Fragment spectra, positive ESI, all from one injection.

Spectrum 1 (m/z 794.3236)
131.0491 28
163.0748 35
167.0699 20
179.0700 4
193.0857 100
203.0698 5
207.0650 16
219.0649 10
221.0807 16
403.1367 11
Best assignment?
Ion C38H52NO17+, likely [M+NH4]+ of C38H48O17; structure open. This scan alone may not settle the call. (p = 0.75). Retention 313 s.
Peaks:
131.0491: C9H7O+
163.0748: C10H11O2+
167.0699: C9H11O3+
179.0700: C10H11O3+
193.0857: C11H13O3+
203.0698: C12H11O3+
207.0650: C11H11O4+
219.0649: C12H11O4+
221.0807: C12H13O4+
403.1367: C31H17N+•

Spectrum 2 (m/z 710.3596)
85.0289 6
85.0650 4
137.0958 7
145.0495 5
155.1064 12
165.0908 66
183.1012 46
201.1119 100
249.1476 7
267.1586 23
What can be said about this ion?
Ranked ion formulas (unconfirmed): C32H56NO16+ (88% of fragment height). Top candidate: [M+NH4]+ of C32H52O16. Under C32H56NO16+: fragments: 267.1586 C15H23O4+, 249.1476 C15H21O3+, 201.1119 C10H17O4+, 183.1012 C10H15O3+, 165.0908 C10H13O2+, 155.1064 C9H15O2+, 145.0495 C6H9O4+, 137.0958 C9H13O+, 85.0289 C4H5O2+. Retention 316 s.

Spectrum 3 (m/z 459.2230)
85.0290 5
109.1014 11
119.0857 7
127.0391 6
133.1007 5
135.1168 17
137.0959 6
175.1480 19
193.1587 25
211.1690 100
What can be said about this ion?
[M+H]+ of C22H34O10; a weak lead is CC1=CC(=O)CC(C)(C)C1CCC(C)OC1OC(COC(=O)CC(=O)O)C(O)C(O)C1O or something close to it. (p = 0.69). Retention 313 s.
Peaks:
85.0290: C4H5O2+
109.1014: C8H13+
119.0857: C9H11+
127.0391: C6H7O3+
133.1007: C10H13+
135.1168: C10H15+
137.0959: C9H13O+
175.1480: C13H19+
193.1587: C13H21O+
211.1690: C13H23O2+
Chance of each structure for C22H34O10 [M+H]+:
0.69 CC1=CC(=O)CC(C)(C)C1CCC(C)OC1OC(COC(=O)CC(=O)O)C(O)C(O)C1O
0.31 not listed

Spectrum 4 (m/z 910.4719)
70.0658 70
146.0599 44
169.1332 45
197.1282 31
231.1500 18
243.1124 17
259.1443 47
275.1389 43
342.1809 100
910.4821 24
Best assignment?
By mass alone: 70.0658 C4H8N+. Retention 318 s.

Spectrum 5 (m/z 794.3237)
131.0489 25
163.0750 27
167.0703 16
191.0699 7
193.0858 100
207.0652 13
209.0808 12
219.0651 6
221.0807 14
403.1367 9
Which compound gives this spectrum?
[M+NH4]+ of C38H48O17; a weak lead is COc1cc(C(O)C(CO)Oc2c(OC)cc(C3OC(c4cc(OC)c(O)c(OC)c4)C4COCC34)cc2OC)ccc1OC1OC(CO)C(O)C(O)C1O or something close to it. This scan alone may not settle the call. (p = 0.51). Retention 311 s.
Peaks:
131.0489: C9H7O+
163.0750: C10H11O2+
167.0703: C9H11O3+
191.0699: C11H11O3+
193.0858: C11H13O3+
207.0652: C11H11O4+
209.0808: C11H13O4+
219.0651: C12H11O4+
221.0807: C12H13O4+

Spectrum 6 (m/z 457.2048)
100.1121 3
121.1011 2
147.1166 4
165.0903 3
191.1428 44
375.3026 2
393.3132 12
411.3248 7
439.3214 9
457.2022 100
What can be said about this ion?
By mass alone: 147.1166 C11H15+, 100.1121 C6H14N+. Retention 314 s.

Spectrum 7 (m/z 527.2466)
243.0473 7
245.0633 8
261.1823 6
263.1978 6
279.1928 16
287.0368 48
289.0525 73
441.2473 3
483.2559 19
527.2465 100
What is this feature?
Ion C24H40NaO11+, likely [M+Na]+ of C24H40O11; structure open. (p = 0.89). Retention 308 s.
Peaks:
243.0473: C8H12NaO7+
245.0633: C8H14NaO7+
261.1823: C15H26NaO2+
263.1978: C15H28NaO2+
279.1928: C15H28NaO3+
287.0368: C9H12NaO9+
289.0525: C9H14NaO9+
441.2473: C21H38NaO8+ (C3H2O3 lost)
483.2559: C23H40NaO9+ (CO2 lost)
527.2465: precursor

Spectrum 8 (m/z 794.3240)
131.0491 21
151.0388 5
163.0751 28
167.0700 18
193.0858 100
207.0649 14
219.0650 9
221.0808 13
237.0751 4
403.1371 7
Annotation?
Ion C38H52NO17+, likely [M+NH4]+ of C38H48O17; structure open. This scan alone may not settle the call. (p = 0.87). Retention 315 s.
Peaks:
131.0491: C9H7O+
151.0388: C8H7O3+
163.0751: C10H11O2+
167.0700: C9H11O3+
193.0858: C11H13O3+
207.0649: C11H11O4+
219.0650: C12H11O4+
221.0808: C12H13O4+
403.1371: C21H23O8+

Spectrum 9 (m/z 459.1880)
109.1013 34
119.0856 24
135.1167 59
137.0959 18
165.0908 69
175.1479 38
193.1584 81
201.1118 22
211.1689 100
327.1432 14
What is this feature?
Best ion formula, uncertain: C21H31O11+. Another ion of the same compound would help confirm this. (p = 0.61). Retention 307 s.
Peaks:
109.1013: C8H13+
119.0856: C9H11+
135.1167: C10H15+
137.0959: C9H13O+
165.0908: C10H13O2+
175.1479: C13H19+
193.1584: C13H21O+
201.1118: C10H17O4+
211.1689: C13H23O2+
327.1432: C16H23O7+

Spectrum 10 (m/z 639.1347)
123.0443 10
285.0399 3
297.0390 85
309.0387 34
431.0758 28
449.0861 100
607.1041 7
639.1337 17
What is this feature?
Ion C31H27O15+, likely [M+H]+ of C31H26O15; structure open. (p = 0.78). Retention 308 s.
Peaks:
123.0443: C7H7O2+
297.0390: C16H9O6+
309.0387: C17H9O6+
431.0758: C24H15O8+
449.0861: C24H17O9+
639.1337: precursor

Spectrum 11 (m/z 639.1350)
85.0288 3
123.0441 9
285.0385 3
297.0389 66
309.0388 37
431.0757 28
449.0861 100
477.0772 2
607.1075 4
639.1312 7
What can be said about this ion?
Ion C31H27O15+, likely [M+H]+ of C31H26O15; structure open. (p = 0.78). Retention 311 s.
Peaks:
123.0441: C7H7O2+
297.0389: C16H9O6+
309.0388: C17H9O6+
431.0757: C24H15O8+
449.0861: C24H17O9+
639.1312: precursor

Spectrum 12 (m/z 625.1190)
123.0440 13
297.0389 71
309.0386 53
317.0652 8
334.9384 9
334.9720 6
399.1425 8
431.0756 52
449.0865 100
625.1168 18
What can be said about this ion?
Ion C30H25O15+, likely [M+H]+ of C30H24O15; structure open. Class: Flavonoids. (p = 0.80). Retention 310 s.
Peaks:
123.0440: C7H7O2+
297.0389: C16H9O6+
309.0386: C17H9O6+
317.0652: C16H13O7+
431.0756: C24H15O8+
449.0865: C24H17O9+
625.1168: precursor

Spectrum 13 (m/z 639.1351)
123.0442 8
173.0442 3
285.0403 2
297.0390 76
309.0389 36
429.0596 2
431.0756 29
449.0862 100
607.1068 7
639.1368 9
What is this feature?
Ion C31H27O15+, likely [M+H]+ of C31H26O15; structure open. (p = 0.78). Retention 310 s.
Peaks:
123.0442: C7H7O2+
297.0390: C16H9O6+
309.0389: C17H9O6+
431.0756: C24H15O8+
449.0862: C24H17O9+
607.1068: C30H23O14+ (CH4O lost)
639.1368: precursor

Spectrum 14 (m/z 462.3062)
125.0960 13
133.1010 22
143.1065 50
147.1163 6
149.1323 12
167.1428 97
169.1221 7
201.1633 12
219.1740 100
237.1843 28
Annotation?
Ion C23H44NO8+, likely [M+NH4]+ of C23H40O8; structure open. (p = 0.81). Retention 309 s.
Peaks:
125.0960: C8H13O+
133.1010: C10H13+
143.1065: C8H15O2+
147.1163: C11H15+
149.1323: C11H17+
167.1428: C11H19O+
169.1221: C10H17O2+
201.1633: C15H21+
219.1740: C15H23O+
237.1843: C15H25O2+

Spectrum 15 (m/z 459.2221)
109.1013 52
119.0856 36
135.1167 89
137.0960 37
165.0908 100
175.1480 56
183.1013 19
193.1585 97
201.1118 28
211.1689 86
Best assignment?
[M+H]+ of C22H34O10; a weak lead is CC1=CC(=O)CC(C)(C)C1CCC(C)OC1OC(COC(=O)CC(=O)O)C(O)C(O)C1O or something close to it. Class: Fatty Acyls. (p = 0.67). Retention 308 s.
Peaks:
109.1013: C8H13+
119.0856: C9H11+
135.1167: C10H15+
137.0960: C9H13O+
165.0908: C10H13O2+
175.1480: C13H19+
183.1013: C10H15O3+
193.1585: C13H21O+
201.1118: C10H17O4+
211.1689: C13H23O2+
Chance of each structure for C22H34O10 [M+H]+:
0.67 CC1=CC(=O)CC(C)(C)C1CCC(C)OC1OC(COC(=O)CC(=O)O)C(O)C(O)C1O
0.33 not listed

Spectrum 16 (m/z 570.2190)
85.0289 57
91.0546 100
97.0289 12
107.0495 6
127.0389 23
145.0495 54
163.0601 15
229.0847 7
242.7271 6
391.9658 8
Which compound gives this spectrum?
[M+NH4]+ of C26H32O13; a weak lead is O=C(OCc1ccccc1)c1ccccc1OC1OC(COC2OC(CO)C(O)C(O)C2O)C(O)C(O)C1O or something close to it. (p = 0.52). Retention 312 s.
Peaks:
85.0289: C4H5O2+
91.0546: C7H7+
97.0289: C5H5O2+
107.0495: C7H7O+
127.0389: C6H7O3+
145.0495: C6H9O4+
163.0601: C6H11O5+
Chance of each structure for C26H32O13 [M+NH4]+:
0.18 O=C(OCc1ccccc1)c1ccccc1OC1OC(COC2OC(CO)C(O)C(O)C2O)C(O)C(O)C1O
0.82 not listed

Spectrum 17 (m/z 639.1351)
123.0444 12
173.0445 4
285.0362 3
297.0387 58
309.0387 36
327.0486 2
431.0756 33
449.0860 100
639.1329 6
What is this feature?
Ion C31H27O15+, likely [M+H]+ of C31H26O15; structure open. (p = 0.78). Retention 314 s.
Peaks:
123.0444: C7H7O2+
173.0445: C7H9O5+
297.0387: C16H9O6+
309.0387: C17H9O6+
431.0756: C24H15O8+
449.0860: C24H17O9+
639.1329: precursor

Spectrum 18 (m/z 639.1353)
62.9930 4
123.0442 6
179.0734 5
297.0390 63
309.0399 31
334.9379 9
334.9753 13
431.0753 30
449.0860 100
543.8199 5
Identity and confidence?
Ion C31H27O15+, likely [M+H]+ of C31H26O15; structure open. (p = 0.77). Retention 317 s.
Peaks:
123.0442: C7H7O2+
297.0390: C16H9O6+
309.0399: C17H9O6+
431.0753: C24H15O8+
449.0860: C24H17O9+

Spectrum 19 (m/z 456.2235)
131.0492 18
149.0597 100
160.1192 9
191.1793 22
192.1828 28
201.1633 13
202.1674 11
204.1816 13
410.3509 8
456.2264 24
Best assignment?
Unassigned. Retention 317 s.

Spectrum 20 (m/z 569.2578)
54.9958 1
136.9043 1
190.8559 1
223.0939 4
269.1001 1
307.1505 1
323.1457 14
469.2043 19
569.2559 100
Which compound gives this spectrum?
Ranked ion formulas (unconfirmed): C26H42NaO12+ (82% of fragment height). Retention 317 s.

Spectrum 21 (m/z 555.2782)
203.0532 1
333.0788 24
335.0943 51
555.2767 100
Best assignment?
Ion C26H44NaO11+, likely [M+Na]+ of C26H44O11; structure open. (p = 0.87). Retention 314 s.
Peaks:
333.0788: C11H18NaO10+
335.0943: C11H20NaO10+
555.2767: precursor

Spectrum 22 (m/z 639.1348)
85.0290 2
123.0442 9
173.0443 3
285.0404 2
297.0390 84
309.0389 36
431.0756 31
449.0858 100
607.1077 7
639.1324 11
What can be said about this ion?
Ion C31H27O15+, likely [M+H]+ of C31H26O15; structure open. (p = 0.78). Retention 310 s.
Peaks:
123.0442: C7H7O2+
297.0390: C16H9O6+
309.0389: C17H9O6+
431.0756: C24H15O8+
449.0858: C24H17O9+
607.1077: C30H23O14+ (CH4O lost)
639.1324: precursor

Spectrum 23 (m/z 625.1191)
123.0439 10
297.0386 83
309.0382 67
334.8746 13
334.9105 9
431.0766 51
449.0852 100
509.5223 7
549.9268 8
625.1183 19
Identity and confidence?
Ion C30H25O15+, likely [M+H]+ of C30H24O15; structure open. (p = 0.79). Retention 311 s.
Peaks:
123.0439: C7H7O2+
297.0386: C16H9O6+
309.0382: C17H9O6+
431.0766: C24H15O8+
449.0852: C24H17O9+
625.1183: precursor

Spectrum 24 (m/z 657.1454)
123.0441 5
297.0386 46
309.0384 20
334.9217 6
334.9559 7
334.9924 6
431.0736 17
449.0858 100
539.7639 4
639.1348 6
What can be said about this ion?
Best ion formula, uncertain: C31H29O16+. (p = 0.65). Retention 309 s.
Peaks:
123.0441: C7H7O2+
297.0386: C16H9O6+
309.0384: C17H9O6+
449.0858: C24H17O9+
639.1348: C31H27O15+ (H2O lost)

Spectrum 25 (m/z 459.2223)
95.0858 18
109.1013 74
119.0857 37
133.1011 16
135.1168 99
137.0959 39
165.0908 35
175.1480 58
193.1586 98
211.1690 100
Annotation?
[M+H]+ of C22H34O10; a weak lead is CC1=CC(=O)CC(C)(C)C1CCC(C)OC1OC(COC(=O)CC(=O)O)C(O)C(O)C1O or something close to it. Class: Fatty Acyls. (p = 0.68). Retention 310 s.
Peaks:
95.0858: C7H11+
109.1013: C8H13+
119.0857: C9H11+
133.1011: C10H13+
135.1168: C10H15+
137.0959: C9H13O+
165.0908: C10H13O2+
175.1480: C13H19+
193.1586: C13H21O+
211.1690: C13H23O2+
Chance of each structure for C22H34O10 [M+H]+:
0.68 CC1=CC(=O)CC(C)(C)C1CCC(C)OC1OC(COC(=O)CC(=O)O)C(O)C(O)C1O
0.32 not listed

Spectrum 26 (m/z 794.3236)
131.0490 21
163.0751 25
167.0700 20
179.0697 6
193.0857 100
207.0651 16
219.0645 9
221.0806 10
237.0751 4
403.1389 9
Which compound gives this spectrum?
Ion C38H52NO17+, likely [M+NH4]+ of C38H48O17; structure open. This scan alone may not settle the call. (p = 0.85). Retention 316 s.
Peaks:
131.0490: C9H7O+
163.0751: C10H11O2+
167.0700: C9H11O3+
179.0697: C10H11O3+
193.0857: C11H13O3+
207.0651: C11H11O4+
219.0645: C12H11O4+
221.0806: C12H13O4+
403.1389: C21H23O8+

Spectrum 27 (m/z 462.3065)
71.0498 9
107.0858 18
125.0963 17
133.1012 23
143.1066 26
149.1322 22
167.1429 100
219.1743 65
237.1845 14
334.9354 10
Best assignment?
Ion C23H44NO8+, likely [M+NH4]+ of C23H40O8; structure open. (p = 0.80). Retention 310 s.
Peaks:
71.0498: C4H7O+
107.0858: C8H11+
125.0963: C8H13O+
133.1012: C10H13+
143.1066: C8H15O2+
149.1322: C11H17+
167.1429: C11H19O+
219.1743: C15H23O+
237.1845: C15H25O2+

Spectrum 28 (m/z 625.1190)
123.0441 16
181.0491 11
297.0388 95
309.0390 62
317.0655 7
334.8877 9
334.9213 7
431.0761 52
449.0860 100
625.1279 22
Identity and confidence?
Ion C30H25O15+, likely [M+H]+ of C30H24O15; structure open. (p = 0.80). Retention 309 s.
Peaks:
123.0441: C7H7O2+
181.0491: C9H9O4+
297.0388: C16H9O6+
309.0390: C17H9O6+
317.0655: C16H13O7+
431.0761: C24H15O8+
449.0860: C24H17O9+

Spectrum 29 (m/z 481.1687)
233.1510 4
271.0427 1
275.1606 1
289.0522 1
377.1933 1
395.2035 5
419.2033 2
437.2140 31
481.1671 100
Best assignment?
Ion formula C21H30NaO11+; adduct and structure open. This scan alone may not settle the call. Retention 307 s.

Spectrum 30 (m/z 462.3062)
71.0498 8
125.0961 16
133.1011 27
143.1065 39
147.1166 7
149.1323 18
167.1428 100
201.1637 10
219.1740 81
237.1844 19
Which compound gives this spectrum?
Ion C23H44NO8+, likely [M+NH4]+ of C23H40O8; structure open. (p = 0.81). Retention 310 s.
Peaks:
71.0498: C4H7O+
125.0961: C8H13O+
133.1011: C10H13+
143.1065: C8H15O2+
147.1166: C11H15+
149.1323: C11H17+
167.1428: C11H19O+
201.1637: C15H21+
219.1740: C15H23O+
237.1844: C15H25O2+

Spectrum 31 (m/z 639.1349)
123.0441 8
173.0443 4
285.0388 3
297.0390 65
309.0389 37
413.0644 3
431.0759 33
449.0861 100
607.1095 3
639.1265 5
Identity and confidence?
Ion C31H27O15+, likely [M+H]+ of C31H26O15; structure open. (p = 0.78). Retention 313 s.
Peaks:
123.0441: C7H7O2+
297.0390: C16H9O6+
309.0389: C17H9O6+
431.0759: C24H15O8+
449.0861: C24H17O9+

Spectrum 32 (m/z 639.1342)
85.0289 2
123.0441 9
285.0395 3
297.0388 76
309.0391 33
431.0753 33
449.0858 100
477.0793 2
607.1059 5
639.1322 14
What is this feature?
Ion C31H27O15+, likely [M+H]+ of C31H26O15; structure open. (p = 0.78). Retention 307 s.
Peaks:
123.0441: C7H7O2+
297.0388: C16H9O6+
309.0391: C17H9O6+
431.0753: C24H15O8+
449.0858: C24H17O9+
607.1059: C30H23O14+ (CH4O lost)
639.1322: precursor

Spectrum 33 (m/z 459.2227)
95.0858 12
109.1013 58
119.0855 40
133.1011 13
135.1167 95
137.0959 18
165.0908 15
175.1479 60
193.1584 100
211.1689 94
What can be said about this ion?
[M+H]+ of C22H34O10; a weak lead is CC1=CC(=O)CC(C)(C)C1CCC(C)OC1OC(COC(=O)CC(=O)O)C(O)C(O)C1O or something close to it. (p = 0.70). Retention 309 s.
Peaks:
95.0858: C7H11+
109.1013: C8H13+
119.0855: C9H11+
133.1011: C10H13+
135.1167: C10H15+
137.0959: C9H13O+
165.0908: C10H13O2+
175.1479: C13H19+
193.1584: C13H21O+
211.1689: C13H23O2+
Chance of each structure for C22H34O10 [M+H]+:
0.70 CC1=CC(=O)CC(C)(C)C1CCC(C)OC1OC(COC(=O)CC(=O)O)C(O)C(O)C1O
0.30 not listed

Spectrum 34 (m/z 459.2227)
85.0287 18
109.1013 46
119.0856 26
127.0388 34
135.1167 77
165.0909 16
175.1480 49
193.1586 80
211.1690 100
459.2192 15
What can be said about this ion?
[M+H]+ of C22H34O10; a weak lead is CC1=CC(=O)CC(C)(C)C1CCC(C)OC1OC(COC(=O)CC(=O)O)C(O)C(O)C1O or something close to it. (p = 0.69). Retention 312 s.
Peaks:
85.0287: C4H5O2+
109.1013: C8H13+
119.0856: C9H11+
127.0388: C6H7O3+
135.1167: C10H15+
165.0909: C10H13O2+
175.1480: C13H19+
193.1586: C13H21O+
211.1690: C13H23O2+
459.2192: precursor
Chance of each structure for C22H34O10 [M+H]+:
0.69 CC1=CC(=O)CC(C)(C)C1CCC(C)OC1OC(COC(=O)CC(=O)O)C(O)C(O)C1O
0.31 not listed

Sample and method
Sample origin: Ilex verticillata
Instrument: Orbitrap Fusion
Setting: botanical garden, adult live plants
Material: leaf
Data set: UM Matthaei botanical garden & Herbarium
